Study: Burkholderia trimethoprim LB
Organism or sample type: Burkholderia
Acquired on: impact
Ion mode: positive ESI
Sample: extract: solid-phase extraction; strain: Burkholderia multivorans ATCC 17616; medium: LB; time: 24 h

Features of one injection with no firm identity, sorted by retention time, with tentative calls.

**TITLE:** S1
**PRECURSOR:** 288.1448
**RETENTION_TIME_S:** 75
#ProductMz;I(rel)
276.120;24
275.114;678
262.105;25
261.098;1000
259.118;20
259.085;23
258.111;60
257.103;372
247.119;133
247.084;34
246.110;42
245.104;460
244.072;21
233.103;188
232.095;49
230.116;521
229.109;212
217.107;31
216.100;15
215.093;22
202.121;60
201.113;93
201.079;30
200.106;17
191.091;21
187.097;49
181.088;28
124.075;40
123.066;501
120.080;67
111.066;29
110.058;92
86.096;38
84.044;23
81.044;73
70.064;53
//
Precursor loses CH5N to 257.103. Fragments with one fitting formula: 123.066 C5H7N4+, 81.044 C4H5N2+, 70.064 C4H8N+.

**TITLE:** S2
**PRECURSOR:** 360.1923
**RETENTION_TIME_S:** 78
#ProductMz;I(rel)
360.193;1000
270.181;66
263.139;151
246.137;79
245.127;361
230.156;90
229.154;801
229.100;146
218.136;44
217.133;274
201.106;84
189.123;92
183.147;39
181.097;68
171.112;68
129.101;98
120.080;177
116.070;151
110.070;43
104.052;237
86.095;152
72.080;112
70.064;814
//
Ion C16H30N3O4S+, likely [M+H]+ of C16H29N3O4S; structure open. (p = 0.77).
Fragment ions: m/z 70.064 C4H8N+; m/z 72.080 C4H10N+; m/z 86.095 C5H12N+; m/z 104.052 C4H10NS+; m/z 110.070 C5H8N3+; m/z 116.070 C5H10NO2+; m/z 129.101 C6H13N2O+; m/z 171.112 C8H15N2O2+; m/z 181.097 C9H13N2O2+; m/z 189.123 C8H17N2O3+; m/z 217.133 C13H17N2O+; m/z 229.100 C10H17N2O2S+; m/z 245.127 C14H17N2O2+; m/z 263.139 C14H19N2O3+ (loss of C2H11NOS); m/z 360.193 C16H30N3O4S+ (precursor)
Possible structures for C16H29N3O4S [M+H]+ (probability): Met-Pro-Ile, CCC(C)C(NC(=O)C1CCCN1C(=O)C(N)CCSC)C(=O)O: 0.19; Met-Pro-Leu, CSCCC(N)C(=O)N1CCCC1C(=O)NC(CC(C)C)C(=O)O: 0.08; Met-Ile-Pro, CCC(C)C(NC(=O)C(N)CCSC)C(=O)N1CCCC1C(=O)O: 0.07; Met-Leu-Pro, CSCCC(N)C(=O)NC(CC(C)C)C(=O)N1CCCC1C(=O)O: 0.03; something else: 0.63

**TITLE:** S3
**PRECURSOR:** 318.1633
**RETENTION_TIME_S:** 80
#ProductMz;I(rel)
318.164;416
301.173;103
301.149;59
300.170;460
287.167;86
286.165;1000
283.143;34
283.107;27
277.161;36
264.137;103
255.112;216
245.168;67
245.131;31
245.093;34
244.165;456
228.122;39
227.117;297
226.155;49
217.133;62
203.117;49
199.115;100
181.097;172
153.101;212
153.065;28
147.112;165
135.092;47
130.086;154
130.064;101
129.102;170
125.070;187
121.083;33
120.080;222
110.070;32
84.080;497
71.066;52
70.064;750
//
Fragments with one fitting formula: 147.112 C6H15N2O2+, 130.086 C6H12NO2+, 130.064 C9H8N+, 129.102 C6H13N2O+, 125.070 C6H9N2O+, 84.080 C5H10N+.

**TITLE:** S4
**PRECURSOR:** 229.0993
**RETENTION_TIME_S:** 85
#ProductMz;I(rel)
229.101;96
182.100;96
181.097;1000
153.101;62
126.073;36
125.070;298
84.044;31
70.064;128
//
[M+H]+ of C10H16N2O2S; a weak lead is cyclo(methionylpropyl), CSCCC1NC(=O)C2CCCN2C1=O or something close to it. (p = 0.60).
Fragment ions: m/z 70.064 C4H8N+; m/z 125.070 C6H9N2O+; m/z 153.101 C8H13N2O+ (loss of C2H4OS); m/z 181.097 C9H13N2O2+ (loss of CH4S); m/z 229.101 C10H17N2O2S+ (precursor)
Possible structures for C10H16N2O2S [M+H]+ (probability): cyclo(methionylpropyl), CSCCC1NC(=O)C2CCCN2C1=O: 0.60; something else: 0.40

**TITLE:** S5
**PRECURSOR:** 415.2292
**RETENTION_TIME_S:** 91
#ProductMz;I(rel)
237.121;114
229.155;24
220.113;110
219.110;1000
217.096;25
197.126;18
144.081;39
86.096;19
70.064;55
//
Best ion formula, uncertain: C20H32N4NaO4+. (p = 0.80).
Fragment ions: m/z 70.064 C4H8N+; m/z 219.110 C10H16N2NaO2+; m/z 237.121 C10H18N2NaO3+

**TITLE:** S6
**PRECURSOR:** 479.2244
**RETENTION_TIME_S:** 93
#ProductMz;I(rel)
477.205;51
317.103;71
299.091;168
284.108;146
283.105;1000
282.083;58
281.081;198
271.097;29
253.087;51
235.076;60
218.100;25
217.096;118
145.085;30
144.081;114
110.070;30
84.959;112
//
Ion C24H32N4NaO5+, likely [M+Na]+ of C24H32N4O5; structure open. This ion alone may not settle the call. (p = 0.82).
Fragment ions: m/z 217.096 C12H13N2O2+; m/z 281.081 C17H13O4+; m/z 283.105 C16H15N2O3+; m/z 299.091 C17H15O5+

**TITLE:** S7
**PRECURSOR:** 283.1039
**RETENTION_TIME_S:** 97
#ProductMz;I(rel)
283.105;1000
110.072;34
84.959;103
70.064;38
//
Best ion formula, uncertain: C14H16N2NaO3+. This scan alone may not settle the call.

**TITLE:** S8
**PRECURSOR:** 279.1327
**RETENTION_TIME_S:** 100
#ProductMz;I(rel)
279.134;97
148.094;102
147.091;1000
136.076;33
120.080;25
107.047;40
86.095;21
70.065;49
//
[M+H]+ of C14H18N2O4, probably alpha-ribazole, Cc1cc2ncn(C3OC(CO)C(O)C3O)c2cc1C. Class: Nucleoside and nucleotide analogues. (p = 0.81).
Fragment ions: m/z 70.065 C4H8N+; m/z 147.091 C9H11N2+ (piece *n1cnc2cc(C)c(C)cc21); m/z 279.134 C14H19N2O4+ (precursor)
Possible structures for C14H18N2O4 [M+H]+ (probability): alpha-ribazole, Cc1cc2ncn(C3OC(CO)C(O)C3O)c2cc1C: 0.81; something else: 0.19
